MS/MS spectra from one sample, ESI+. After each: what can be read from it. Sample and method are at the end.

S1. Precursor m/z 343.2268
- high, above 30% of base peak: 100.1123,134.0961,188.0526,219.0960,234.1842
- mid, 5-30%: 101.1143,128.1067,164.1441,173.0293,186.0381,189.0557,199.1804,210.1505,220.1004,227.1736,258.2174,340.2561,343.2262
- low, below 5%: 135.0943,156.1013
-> Low-mass fragments fit 164.1441 C11H18N+, 134.0961 C9H12N+, 100.1123 C6H14N+. RT 200 s.

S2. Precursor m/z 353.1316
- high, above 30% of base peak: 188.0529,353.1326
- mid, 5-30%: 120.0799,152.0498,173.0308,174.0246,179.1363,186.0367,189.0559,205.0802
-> C20H21N2O2S+; most likely C20H20N2O2S as [M+H]+. No structure assigned. RT 202 s.
Assigned peaks: m/z 120.0799 C8H10N+; m/z 152.0498 C11H6N+; m/z 186.0367 C11H8NS+ (loss of C9H13NO2); m/z 188.0529 C11H10NS+ (loss of C9H11NO2); m/z 205.0802 C11H13N2S+ (loss of C9H8O2); m/z 353.1326 C20H21N2O2S+ precursor

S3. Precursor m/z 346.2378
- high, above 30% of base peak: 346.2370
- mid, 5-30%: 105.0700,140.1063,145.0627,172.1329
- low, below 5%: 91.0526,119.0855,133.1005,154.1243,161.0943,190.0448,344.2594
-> Tentative composition C21H32NO3+. RT 213 s.
Candidates for C21H31NO3 [M+H]+, with the chance of each: 0.13 COC1(OC)CC2(CCN(C(=O)CCc3ccc(C(C)C)cc3)C2)C1; 0.05 CCOC1CC(O)C12CCN(C(=O)CCc1cc(C)cc(C)c1)CC2; 0.04 COC1CCC2(OC)CCN(C(=O)CCc3cc(C)cc(C)c3)C2C1; 0.78 other
Assigned peaks: m/z 105.0700 C8H9+; m/z 119.0855 C9H11+; m/z 133.1005 C10H13+; m/z 140.1063 C8H14NO+; m/z 172.1329 C9H18NO2+ (loss of C12H14O); m/z 346.2370 C21H32NO3+ precursor

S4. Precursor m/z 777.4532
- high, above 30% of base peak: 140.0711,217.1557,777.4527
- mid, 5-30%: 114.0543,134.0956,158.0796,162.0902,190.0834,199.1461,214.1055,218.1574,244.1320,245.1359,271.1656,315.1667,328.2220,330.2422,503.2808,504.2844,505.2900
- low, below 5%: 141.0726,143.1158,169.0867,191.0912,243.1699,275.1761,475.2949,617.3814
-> Low-mass fragments fit 140.0711 C7H10NO2+, 114.0543 C5H8NO2+. RT 251 s.

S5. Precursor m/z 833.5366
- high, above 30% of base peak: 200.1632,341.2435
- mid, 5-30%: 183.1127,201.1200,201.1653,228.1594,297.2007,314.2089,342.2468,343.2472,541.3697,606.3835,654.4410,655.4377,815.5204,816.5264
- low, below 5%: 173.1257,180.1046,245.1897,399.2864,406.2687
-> C43H73N6O10+; most likely C43H72N6O10 as [M+H]+. No structure assigned. Class: Carboxylic acids and derivatives. RT 274 s.
Assigned peaks: m/z 183.1127 C9H15N2O2+; m/z 228.1594 C12H22NO3+; m/z 245.1897 C17H25O+; m/z 297.2007 C12H29N2O6+; m/z 406.2687 C22H36N3O4+; m/z 606.3835 C31H52N5O7+

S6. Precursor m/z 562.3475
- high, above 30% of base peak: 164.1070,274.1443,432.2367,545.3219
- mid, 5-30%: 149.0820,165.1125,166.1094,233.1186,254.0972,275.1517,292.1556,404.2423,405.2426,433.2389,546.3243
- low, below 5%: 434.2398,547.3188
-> Neutral losses: NH3 to 545.3219. Formula candidates: C28H49N3NaO7+ (94% of fragment height). RT 308 s.

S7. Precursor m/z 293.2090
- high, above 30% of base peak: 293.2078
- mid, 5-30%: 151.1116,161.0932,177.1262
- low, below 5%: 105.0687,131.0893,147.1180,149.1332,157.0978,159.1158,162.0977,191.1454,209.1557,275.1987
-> Ion formula C16H30NaO3+; adduct and structure open. Another ion of the same compound would help confirm this. RT 310 s.

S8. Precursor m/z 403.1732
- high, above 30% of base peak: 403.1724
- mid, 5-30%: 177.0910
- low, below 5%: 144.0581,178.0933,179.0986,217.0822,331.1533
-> C20H28NaO7+; most likely C20H28O7 as [M+Na]+. No structure assigned. RT 310 s.
Candidates for C20H28O7 [M+Na]+, with the chance of each: 0.12 CCCc1cccc(OC)c1C(=O)OC(C(=O)OC(C)C(=O)O)C(C)CC (in silico); 0.88 other
Assigned peaks: m/z 177.0910 C11H13O2+; m/z 217.0822 C11H14NaO3+ (loss of C9H14O4); m/z 403.1724 C20H28NaO7+ precursor

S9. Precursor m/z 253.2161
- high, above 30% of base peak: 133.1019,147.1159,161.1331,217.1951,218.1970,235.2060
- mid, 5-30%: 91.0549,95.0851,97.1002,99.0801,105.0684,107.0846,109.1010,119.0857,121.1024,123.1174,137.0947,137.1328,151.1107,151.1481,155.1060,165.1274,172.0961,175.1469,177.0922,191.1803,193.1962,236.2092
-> C16H29O2+; most likely C16H28O2 as [M+H]+. No structure assigned. RT 312 s.
Candidates for C16H28O2 [M+H]+, with the chance of each: 0.27 5-[(Z)-dodec-5-enyl]oxolan-2-one, CCCCCCC=CCCCCC1CCC(=O)O1; 0.04 6-[(Z)-undec-4-enyl]oxan-2-one, CCCCCCC=CCCCC1CCCC(=O)O1; 0.69 other
Assigned peaks: m/z 91.0549 C7H7+ (loss of C9H22O2); m/z 95.0851 C7H11+ (loss of C9H18O2); m/z 97.1002 C7H13+ (loss of C9H16O2); m/z 99.0801 C6H11O+ (loss of C10H18O); m/z 107.0846 C8H11+ (loss of C8H18O2); m/z 109.1010 C8H13+ (loss of C8H16O2); m/z 119.0857 C9H11+ (loss of C7H18O2); m/z 123.1174 C9H15+ (loss of C7H14O2); m/z 133.1019 C10H13+ (loss of C6H16O2); m/z 137.1328 C10H17+ (loss of C6H12O2); m/z 151.1107 C10H15O+ (loss of C6H14O); m/z 151.1481 C11H19+ (loss of C5H10O2); m/z 155.1060 C9H15O2+ (loss of C7H14); m/z 165.1274 C11H17O+ (loss of C5H12O); m/z 175.1469 C13H19+ (loss of C3H10O2); m/z 191.1803 C14H23+ (loss of C2H6O2); m/z 193.1962 C14H25+ (loss of C2H4O2); m/z 217.1951 C16H25+ (loss of 2 H2O); m/z 235.2060 C16H27O+ (loss of H2O)

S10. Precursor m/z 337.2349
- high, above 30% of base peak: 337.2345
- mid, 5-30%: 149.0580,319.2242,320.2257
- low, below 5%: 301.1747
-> Tentative composition C18H34NaO4+. RT 323 s.
Assigned peaks: m/z 149.0580 C7H10NaO2+ (loss of C11H24O2); m/z 319.2242 C18H32NaO3+ (loss of H2O); m/z 337.2345 C18H34NaO4+ precursor

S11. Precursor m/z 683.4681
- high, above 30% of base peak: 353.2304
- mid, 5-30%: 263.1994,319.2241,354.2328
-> Tentative composition C36H68NaO10+. RT 337 s.
Assigned peaks: m/z 319.2241 C18H32NaO3+

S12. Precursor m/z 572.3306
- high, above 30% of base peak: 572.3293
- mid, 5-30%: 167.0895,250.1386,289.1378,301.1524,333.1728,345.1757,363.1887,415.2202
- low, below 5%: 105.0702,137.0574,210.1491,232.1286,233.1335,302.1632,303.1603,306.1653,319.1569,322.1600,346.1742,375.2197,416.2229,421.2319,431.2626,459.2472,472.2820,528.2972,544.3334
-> Neutral losses: CO to 544.3334. Low-mass fragments fit 105.0702 C8H9+. RT 340 s.

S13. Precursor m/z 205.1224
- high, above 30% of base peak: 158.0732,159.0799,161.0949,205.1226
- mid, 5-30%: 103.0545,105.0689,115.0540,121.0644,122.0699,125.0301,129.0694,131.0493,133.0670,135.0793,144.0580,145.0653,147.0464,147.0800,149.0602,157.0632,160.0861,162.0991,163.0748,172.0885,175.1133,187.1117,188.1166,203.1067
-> Ion formula C13H17O2+; adduct and structure open. RT 354 s.
Assigned peaks: m/z 103.0545 C8H7+ (loss of C5H10O2); m/z 105.0689 C8H9+ (loss of C5H8O2); m/z 115.0540 C9H7+ (loss of C4H10O2); m/z 121.0644 C8H9O+ (loss of C5H8O); m/z 129.0694 C10H9+ (loss of C3H8O2); m/z 131.0493 C9H7O+ (loss of C4H10O); m/z 135.0793 C9H11O+ (loss of C4H6O); m/z 144.0580 C10H8O+•; m/z 145.0653 C10H9O+ (loss of C3H8O); m/z 147.0800 C10H11O+ (loss of C3H6O); m/z 149.0602 C9H9O2+ (loss of C4H8); m/z 158.0732 C11H10O+•; m/z 159.0799 C11H11O+ (loss of C2H6O); m/z 163.0748 C10H11O2+ (loss of C3H6); m/z 172.0885 C12H12O+•; m/z 187.1117 C13H15O+ (loss of H2O); m/z 205.1226 C13H17O2+ precursor

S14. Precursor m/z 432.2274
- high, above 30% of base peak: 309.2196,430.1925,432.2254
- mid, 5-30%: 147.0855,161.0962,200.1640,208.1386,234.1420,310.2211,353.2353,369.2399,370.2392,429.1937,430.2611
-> Tentative composition C23H36ClNNaO3+. Another ion of the same compound would help confirm this. RT 355 s.

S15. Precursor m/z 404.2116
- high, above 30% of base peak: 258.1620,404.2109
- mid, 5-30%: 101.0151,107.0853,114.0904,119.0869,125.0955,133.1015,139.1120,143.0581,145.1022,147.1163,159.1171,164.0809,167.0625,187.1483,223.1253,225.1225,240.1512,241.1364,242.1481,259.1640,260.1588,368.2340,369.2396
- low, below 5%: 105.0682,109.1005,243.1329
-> Neutral losses: HCl to 368.2340. Low-mass fragments fit 159.1171 C12H15+, 147.1163 C11H15+, 145.1022 C11H13+, 139.1120 C9H15O+, 133.1015 C10H13+, 109.1005 C8H13+, 107.0853 C8H11+. RT 375 s.

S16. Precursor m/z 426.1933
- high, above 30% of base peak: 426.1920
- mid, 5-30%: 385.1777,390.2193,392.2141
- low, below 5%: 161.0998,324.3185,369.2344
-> Tentative composition C24H29ClN3O2+. This scan alone may not settle the call. RT 375 s.

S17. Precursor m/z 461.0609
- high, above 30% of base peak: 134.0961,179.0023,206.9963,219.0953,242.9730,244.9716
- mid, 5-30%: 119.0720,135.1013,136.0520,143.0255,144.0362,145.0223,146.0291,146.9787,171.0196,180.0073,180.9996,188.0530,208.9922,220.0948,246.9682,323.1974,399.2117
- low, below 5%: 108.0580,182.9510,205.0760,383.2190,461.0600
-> Tentatively Barbamide, COC(=CC(=O)N(C)C(Cc1ccccc1)c1nccs1)CC(C)C(Cl)(Cl)Cl (C20H23Cl3N2O2S, [M+H]+). RT 381 s.
Candidates for C20H23Cl3N2O2S [M+H]+, with the chance of each: 0.55 Barbamide, COC(=CC(=O)N(C)C(Cc1ccccc1)c1nccs1)CC(C)C(Cl)(Cl)Cl; 0.45 other
Assigned peaks: m/z 108.0580 C4H11ClN+; m/z 134.0961 C9H12N+; m/z 136.0520 C5H11ClNO+; m/z 143.0255 C7H8ClO+; m/z 146.9787 C4H4ClN2S+; m/z 179.0023 C7H9Cl2O+; m/z 188.0530 C11H10NS+; m/z 205.0760 C14H9N2+; m/z 242.9730 C9H5Cl2N2O2+; m/z 244.9716 C9H7Cl2N2S+; m/z 461.0600 C20H24Cl3N2O2S+ precursor

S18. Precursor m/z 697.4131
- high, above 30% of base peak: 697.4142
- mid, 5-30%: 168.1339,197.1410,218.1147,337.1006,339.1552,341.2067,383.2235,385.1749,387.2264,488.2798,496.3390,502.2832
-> Tentative composition C36H58N4NaO8+. This scan alone may not settle the call. RT 382 s.
Candidates for C36H58N4O8 [M+Na]+, with the chance of each: 0.32 Veraguamide H, C#CCCCC1OC(=O)C(C(C)C)N(C)C(=O)C2CCCN2C(=O)C(C(C)C)OC(=O)C(C(C)C)N(C)C(=O)C(C(C)C)NC(=O)C1C; 0.68 other
Assigned peaks: m/z 488.2798 C29H39NNaO4+; m/z 697.4142 C36H58N4NaO8+ precursor

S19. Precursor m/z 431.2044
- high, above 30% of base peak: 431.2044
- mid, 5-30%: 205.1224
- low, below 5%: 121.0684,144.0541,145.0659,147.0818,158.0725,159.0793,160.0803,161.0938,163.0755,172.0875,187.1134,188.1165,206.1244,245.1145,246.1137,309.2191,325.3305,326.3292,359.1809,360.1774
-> C22H32NaO7+; most likely C22H32O7 as [M+Na]+. No structure assigned. RT 383 s.
Candidates for C22H32O7 [M+Na]+, with the chance of each: 0.50 Anaenoic acid, CCCCCc1cccc(OC)c1C(=O)OC(C(=O)OC(C)C(=O)O)C(C)CC; 0.50 other
Assigned peaks: m/z 159.0793 C11H11O+; m/z 161.0938 C9H14NaO+; m/z 163.0755 C10H11O2+; m/z 205.1224 C13H17O2+; m/z 245.1145 C13H18NaO3+ (loss of C9H14O4); m/z 309.2191 C20H30NaO+ (loss of C2H2O6); m/z 359.1809 C19H28NaO5+ (loss of C3H4O2); m/z 431.2044 C22H32NaO7+ precursor

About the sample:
Species: Cyanobacteria
MS platform: maXis
Dataset: Cyanobacteria Plate 32 33 34
